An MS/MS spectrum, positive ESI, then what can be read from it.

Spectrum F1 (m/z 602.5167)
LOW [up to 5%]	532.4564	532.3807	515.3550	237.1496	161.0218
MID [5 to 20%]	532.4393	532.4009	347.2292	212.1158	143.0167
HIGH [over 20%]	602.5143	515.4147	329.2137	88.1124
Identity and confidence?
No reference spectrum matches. Candidate ion formulas, none certain: C35H72NO4S+ 0.12. Low-mass fragments fit 88.1124 C5H14N+. tR 576 s.

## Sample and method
Organism or sample type: Mus musculus
Preparation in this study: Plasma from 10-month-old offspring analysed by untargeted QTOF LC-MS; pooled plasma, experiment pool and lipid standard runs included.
Sample metadata: time: 10 months; treatment: maternal Mediterranean high-fat diet, no BPA; material: plasma
Title: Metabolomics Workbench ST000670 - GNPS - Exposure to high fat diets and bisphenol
